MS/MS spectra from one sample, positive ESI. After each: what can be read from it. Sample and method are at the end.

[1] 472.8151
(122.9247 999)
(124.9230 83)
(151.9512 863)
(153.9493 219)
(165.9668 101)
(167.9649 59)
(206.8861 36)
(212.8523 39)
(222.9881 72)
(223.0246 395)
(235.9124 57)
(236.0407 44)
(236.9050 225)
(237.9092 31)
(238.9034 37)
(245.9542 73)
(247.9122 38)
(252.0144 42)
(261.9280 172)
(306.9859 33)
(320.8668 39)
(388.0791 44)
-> Likely inorganic or metal-containing ion. Confidence 0.65. RT 0.2 min.

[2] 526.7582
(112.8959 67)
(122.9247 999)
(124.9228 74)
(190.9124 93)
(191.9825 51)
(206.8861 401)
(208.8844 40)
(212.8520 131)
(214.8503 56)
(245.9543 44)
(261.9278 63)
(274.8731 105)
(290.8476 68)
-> Likely inorganic or metal-containing ion. Confidence 0.80. RT 0.2 min.

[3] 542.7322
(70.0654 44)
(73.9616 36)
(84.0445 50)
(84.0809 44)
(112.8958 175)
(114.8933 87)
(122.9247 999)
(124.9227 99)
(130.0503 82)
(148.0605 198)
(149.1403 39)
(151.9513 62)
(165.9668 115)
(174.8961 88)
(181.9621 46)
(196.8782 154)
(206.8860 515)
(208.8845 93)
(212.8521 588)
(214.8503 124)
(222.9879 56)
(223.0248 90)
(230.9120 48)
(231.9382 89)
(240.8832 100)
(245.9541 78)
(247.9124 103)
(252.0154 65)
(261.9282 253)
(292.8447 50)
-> Likely inorganic or metal-containing ion. Confidence 0.80. RT 0.2 min.

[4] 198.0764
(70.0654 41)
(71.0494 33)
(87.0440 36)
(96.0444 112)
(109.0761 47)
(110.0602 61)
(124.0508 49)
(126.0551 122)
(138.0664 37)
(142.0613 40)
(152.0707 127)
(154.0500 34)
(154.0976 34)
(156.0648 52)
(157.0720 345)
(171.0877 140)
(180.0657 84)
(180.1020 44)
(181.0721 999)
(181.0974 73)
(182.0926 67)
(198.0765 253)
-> The ion is C9H12NO4+. This scan alone may not settle the call. RT 0.3 min.

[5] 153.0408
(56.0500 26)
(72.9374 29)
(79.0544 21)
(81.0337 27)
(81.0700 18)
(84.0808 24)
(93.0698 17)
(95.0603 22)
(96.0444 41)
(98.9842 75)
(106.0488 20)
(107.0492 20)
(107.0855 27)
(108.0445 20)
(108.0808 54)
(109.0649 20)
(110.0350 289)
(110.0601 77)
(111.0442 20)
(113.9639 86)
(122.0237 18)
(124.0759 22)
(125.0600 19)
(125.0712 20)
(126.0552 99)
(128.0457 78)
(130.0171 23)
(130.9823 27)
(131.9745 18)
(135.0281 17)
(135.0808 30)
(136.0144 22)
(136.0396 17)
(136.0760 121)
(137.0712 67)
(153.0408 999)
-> C5H5N4O2+; most likely C5H4N4O2 as [M+H]+. No structure assigned. RT 0.4 min.

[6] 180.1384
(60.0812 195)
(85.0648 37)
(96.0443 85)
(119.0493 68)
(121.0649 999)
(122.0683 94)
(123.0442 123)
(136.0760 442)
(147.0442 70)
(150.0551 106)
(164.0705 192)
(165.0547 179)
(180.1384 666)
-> [M]+ of C11H18NO, probably Candicine, C[N+](C)(C)CCc1ccc(O)cc1. Class: Benzene and substituted derivatives. Confidence 0.80. RT 0.4 min.
Possible structures for C11H18NO [M]+ (probability): 80% Candicine, C[N+](C)(C)CCc1ccc(O)cc1; 20% none of these
Peak assignments: 180.1384: precursor; 136.0760: C8H10NO+; 121.0649: C8H9O+ (piece *CCc1ccc(O)cc1); 96.0443: C5H6NO+; 60.0812: C3H10N+ protonated trimethylamine

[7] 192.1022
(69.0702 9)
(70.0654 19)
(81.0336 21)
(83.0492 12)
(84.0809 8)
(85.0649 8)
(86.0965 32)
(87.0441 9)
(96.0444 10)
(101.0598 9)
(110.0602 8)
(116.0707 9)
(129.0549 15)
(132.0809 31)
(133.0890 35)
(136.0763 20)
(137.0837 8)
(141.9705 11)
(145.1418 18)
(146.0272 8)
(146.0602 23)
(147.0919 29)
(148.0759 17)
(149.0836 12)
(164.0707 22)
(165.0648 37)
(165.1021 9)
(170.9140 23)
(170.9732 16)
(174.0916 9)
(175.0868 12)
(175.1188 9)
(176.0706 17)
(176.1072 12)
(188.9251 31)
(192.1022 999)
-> Best ion formula, uncertain: C11H14NO2+. Possibly formed in the source. Confidence 0.81. RT 0.5 min.
Peak assignments: 192.1022: precursor; 176.0706: C10H10NO2+; 174.0916: C11H12NO+; 164.0707: C9H10NO2+; 149.0836: C9H11NO+•; 148.0759: C9H10NO+; 146.0602: C9H8NO+; 137.0837: C8H11NO+•; 136.0763: C8H10NO+; 133.0890: C9H11N+•; 132.0809: C9H10N+; 116.0707: C5H10NO2+; 110.0602: C6H8NO+; 101.0598: C5H9O2+; 96.0444: C5H6NO+; 87.0441: C4H7O2+; 85.0649: C5H9O+; 84.0809: C5H10N+; 83.0492: C5H7O+; 81.0336: C5H5O+; 70.0654: C4H8N+; 69.0702: C5H9+

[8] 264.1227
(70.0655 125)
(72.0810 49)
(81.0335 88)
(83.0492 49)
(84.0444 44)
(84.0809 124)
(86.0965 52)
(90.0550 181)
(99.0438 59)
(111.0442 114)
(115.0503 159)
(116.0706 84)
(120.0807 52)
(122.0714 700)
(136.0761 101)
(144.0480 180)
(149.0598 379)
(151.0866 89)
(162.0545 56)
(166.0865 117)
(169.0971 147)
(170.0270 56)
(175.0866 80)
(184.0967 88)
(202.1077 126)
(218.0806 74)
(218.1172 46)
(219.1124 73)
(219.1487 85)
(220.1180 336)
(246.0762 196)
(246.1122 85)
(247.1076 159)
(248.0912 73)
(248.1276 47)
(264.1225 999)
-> Best ion formula, uncertain: C14H18NO4+. This scan alone may not settle the call. RT 0.6 min.

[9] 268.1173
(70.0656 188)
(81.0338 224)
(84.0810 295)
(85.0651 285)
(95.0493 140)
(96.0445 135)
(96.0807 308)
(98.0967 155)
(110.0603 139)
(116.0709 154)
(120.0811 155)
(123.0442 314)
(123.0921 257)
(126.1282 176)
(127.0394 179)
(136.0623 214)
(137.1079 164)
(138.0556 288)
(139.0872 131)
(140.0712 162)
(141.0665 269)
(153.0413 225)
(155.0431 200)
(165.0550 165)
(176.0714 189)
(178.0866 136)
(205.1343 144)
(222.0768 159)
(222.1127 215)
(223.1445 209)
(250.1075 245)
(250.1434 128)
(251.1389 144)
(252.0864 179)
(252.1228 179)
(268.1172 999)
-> Best ion formula, uncertain: C13H18NO5+. Confidence 0.67. RT 0.6 min.
Peak assignments: 268.1172: precursor; 252.0864: C12H14NO5+; 250.1075: C13H16NO4+; 222.1127: C12H16NO3+; 222.0768: C11H12NO4+; 178.0866: C10H12NO2+; 176.0714: C10H10NO2+; 165.0550: C9H9O3+; 153.0413: C7H7NO3+•; 140.0712: C7H10NO2+; 138.0556: C7H8NO2+; 127.0394: C6H7O3+; 123.0442: C7H7O2+; 120.0811: C8H10N+; 116.0709: C5H10NO2+; 110.0603: C6H8NO+; 98.0967: C6H12N+; 96.0807: C6H10N+; 96.0445: C5H6NO+; 95.0493: C6H7O+; 85.0651: C5H9O+; 84.0810: C5H10N+; 81.0338: C5H5O+; 70.0656: C4H8N+

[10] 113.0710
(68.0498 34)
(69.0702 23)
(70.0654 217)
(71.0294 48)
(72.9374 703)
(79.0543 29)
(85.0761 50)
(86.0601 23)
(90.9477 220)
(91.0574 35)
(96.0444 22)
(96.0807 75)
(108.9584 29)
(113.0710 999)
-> Best ion formula, uncertain: C5H9N2O+. This scan alone may not settle the call. RT 0.6 min.

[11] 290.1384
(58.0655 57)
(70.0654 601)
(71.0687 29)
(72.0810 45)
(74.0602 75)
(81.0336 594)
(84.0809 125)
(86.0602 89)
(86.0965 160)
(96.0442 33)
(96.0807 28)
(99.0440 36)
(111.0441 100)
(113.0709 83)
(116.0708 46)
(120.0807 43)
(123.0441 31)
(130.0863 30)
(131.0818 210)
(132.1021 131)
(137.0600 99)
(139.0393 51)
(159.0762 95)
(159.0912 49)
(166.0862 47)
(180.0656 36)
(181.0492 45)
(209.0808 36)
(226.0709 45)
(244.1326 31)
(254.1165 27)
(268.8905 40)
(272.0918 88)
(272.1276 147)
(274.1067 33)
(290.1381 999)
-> C16H20NO4+; most likely C16H19NO4 as [M+H]+. No structure assigned. This scan alone may not settle the call. Confidence 0.72. RT 0.7 min.
Peak assignments: 290.1381: precursor; 274.1067: C15H16NO4+; 272.1276: C16H18NO3+; 244.1326: C15H18NO2+; 209.0808: C11H13O4+; 181.0492: C9H9O4+; 180.0656: C9H10NO3+; 166.0862: C9H12NO2+; 139.0393: C7H7O3+; 137.0600: C8H9O2+; 132.1021: C6H14NO2+; 130.0863: C6H12NO2+; 123.0441: C7H7O2+; 120.0807: C8H10N+; 116.0708: C5H10NO2+; 111.0441: C6H7O2+; 99.0440: C5H7O2+; 96.0807: C6H10N+; 96.0442: C5H6NO+; 86.0965: C5H12N+; 86.0602: C4H8NO+; 84.0809: C5H10N+; 81.0336: C5H5O+; 74.0602: C3H8NO+; 72.0810: C4H10N+; 70.0654: C4H8N+; 58.0655: C3H8N+

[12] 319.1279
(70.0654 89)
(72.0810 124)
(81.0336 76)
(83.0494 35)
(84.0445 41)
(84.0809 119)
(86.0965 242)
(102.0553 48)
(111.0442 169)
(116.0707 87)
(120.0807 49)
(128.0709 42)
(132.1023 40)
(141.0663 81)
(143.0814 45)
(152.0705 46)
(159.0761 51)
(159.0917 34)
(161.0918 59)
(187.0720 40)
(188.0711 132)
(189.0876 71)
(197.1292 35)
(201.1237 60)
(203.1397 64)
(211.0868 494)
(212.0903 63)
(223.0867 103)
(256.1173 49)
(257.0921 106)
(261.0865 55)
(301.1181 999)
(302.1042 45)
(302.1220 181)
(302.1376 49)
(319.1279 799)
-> C16H19N2O5+; most likely C16H18N2O5 as [M+H]+. No structure assigned. This scan alone may not settle the call. Confidence 0.73. RT 0.7 min.
Possible structures for C16H18N2O5 [M+H]+ (probability): 8% 1-(9H-pyrido[3,4-b]indol-1-yl)pentane-1,2,3,4,5-pentol, OCC(O)C(O)C(O)C(O)c1nccc2c1[nH]c1ccccc12 (in silico); 4% OCc1cc2c([nH]c3ccccc32)c(C(O)C(O)C(O)CO)n1; 3% 1-(1H-perimidin-2-yl)pentane-1,2,3,4,5-pentol, OCC(O)C(O)C(O)C(O)C1=Nc2cccc3cccc(c23)N1; 85% none of these
Peak assignments: 319.1279: precursor; 301.1181: C16H17N2O4+; 261.0865: C13H13N2O4+; 257.0921: C14H13N2O3+; 223.0867: C14H11N2O+; 211.0868: C13H11N2O+; 189.0876: C7H13N2O4+; 188.0711: C11H10NO2+; 187.0720: C7H11N2O4+; 161.0918: C6H13N2O3+; 159.0761: C6H11N2O3+; 152.0705: C8H10NO2+; 143.0814: C6H11N2O2+; 141.0663: C6H9N2O2+; 132.1023: C6H14NO2+; 128.0709: C6H10NO2+; 120.0807: C8H10N+; 116.0707: C5H10NO2+; 111.0442: C6H7O2+; 102.0553: C4H8NO2+; 86.0965: C5H12N+; 84.0809: C5H10N+; 84.0445: C4H6NO+; 81.0336: C5H5O+; 72.0810: C4H10N+; 70.0654: C4H8N+

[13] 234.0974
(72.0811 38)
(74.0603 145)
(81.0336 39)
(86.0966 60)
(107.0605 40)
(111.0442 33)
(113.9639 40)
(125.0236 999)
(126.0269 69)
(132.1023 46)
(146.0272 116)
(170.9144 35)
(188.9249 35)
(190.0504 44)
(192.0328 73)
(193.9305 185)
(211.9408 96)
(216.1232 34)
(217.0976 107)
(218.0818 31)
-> C9H16NO6+; most likely C9H12O6 as [M+NH4]+. No structure assigned. Confidence 0.82. RT 0.7 min.
Possible structures for C9H12O6 [M+NH4]+ (probability): 9% O=C(O)c1ccc(COCC(O)CO)o1 (in silico); 3% O=C(OCC(O)CO)c1ccc(CO)o1 (in silico); 88% none of these
Peak assignments: 125.0236: C6H5O3+

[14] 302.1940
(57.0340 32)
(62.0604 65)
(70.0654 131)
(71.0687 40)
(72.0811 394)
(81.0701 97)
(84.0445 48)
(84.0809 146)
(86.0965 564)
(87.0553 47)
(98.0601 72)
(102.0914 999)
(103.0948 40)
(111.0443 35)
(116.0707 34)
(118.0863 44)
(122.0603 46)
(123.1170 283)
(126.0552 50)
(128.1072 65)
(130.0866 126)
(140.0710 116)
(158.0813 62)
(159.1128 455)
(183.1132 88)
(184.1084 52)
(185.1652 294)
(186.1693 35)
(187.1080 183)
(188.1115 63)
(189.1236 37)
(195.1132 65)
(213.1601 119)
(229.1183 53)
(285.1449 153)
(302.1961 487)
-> Best ion formula, uncertain: C15H28NO5+. Confidence 0.71. RT 0.7 min.
Peak assignments: 302.1961: precursor; 158.0813: C7H12NO3+; 140.0710: C7H10NO2+; 130.0866: C6H12NO2+; 128.1072: C7H14NO+; 126.0552: C6H8NO2+; 123.1170: C9H15+; 122.0603: C7H8NO+; 118.0863: C5H12NO2+; 102.0914: C5H12NO+; 98.0601: C5H8NO+; 86.0965: C5H12N+; 84.0809: C5H10N+; 84.0445: C4H6NO+; 81.0701: C6H9+; 72.0811: C4H10N+; 70.0654: C4H8N+; 62.0604: C2H8NO+

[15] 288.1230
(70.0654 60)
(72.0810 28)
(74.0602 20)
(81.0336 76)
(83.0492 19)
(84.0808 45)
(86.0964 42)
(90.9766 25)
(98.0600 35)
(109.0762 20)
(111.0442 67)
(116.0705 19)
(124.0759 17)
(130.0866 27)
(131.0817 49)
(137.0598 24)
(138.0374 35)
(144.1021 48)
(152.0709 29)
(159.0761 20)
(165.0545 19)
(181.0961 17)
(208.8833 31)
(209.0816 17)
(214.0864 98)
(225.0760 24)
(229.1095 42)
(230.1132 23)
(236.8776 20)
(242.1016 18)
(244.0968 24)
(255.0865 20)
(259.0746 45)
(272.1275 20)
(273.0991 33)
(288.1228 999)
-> C16H18NO4+; most likely C16H17NO4 as [M+H]+. No structure assigned. Confidence 0.79. RT 0.8 min.
Peak assignments: 288.1228: precursor; 273.0991: C15H15NO4+•; 244.0968: C14H14NO3+; 229.1095: C14H15NO2+•; 214.0864: C13H12NO2+; 209.0816: C11H13O4+; 165.0545: C9H9O3+; 152.0709: C8H10NO2+; 137.0598: C8H9O2+; 130.0866: C6H12NO2+; 124.0759: C7H10NO+; 116.0705: C5H10NO2+; 111.0442: C6H7O2+; 98.0600: C5H8NO+; 86.0964: C5H12N+; 84.0808: C5H10N+; 83.0492: C5H7O+; 81.0336: C5H5O+; 74.0602: C3H8NO+; 72.0810: C4H10N+; 70.0654: C4H8N+

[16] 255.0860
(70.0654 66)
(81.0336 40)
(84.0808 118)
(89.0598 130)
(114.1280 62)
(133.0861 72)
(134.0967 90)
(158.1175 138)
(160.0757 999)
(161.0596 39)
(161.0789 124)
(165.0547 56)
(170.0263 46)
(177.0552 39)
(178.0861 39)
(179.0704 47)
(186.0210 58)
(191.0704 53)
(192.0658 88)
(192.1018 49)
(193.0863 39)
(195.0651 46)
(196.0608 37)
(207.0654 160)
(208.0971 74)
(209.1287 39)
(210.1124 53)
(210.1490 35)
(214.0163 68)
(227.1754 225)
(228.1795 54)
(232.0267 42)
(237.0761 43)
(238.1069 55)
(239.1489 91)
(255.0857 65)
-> Small ions: 134.0967 C9H12N+, 133.0861 C6H13O3+, 89.0598 C4H9O2+, 84.0808 C5H10N+, 70.0654 C4H8N+. RT 1.0 min.
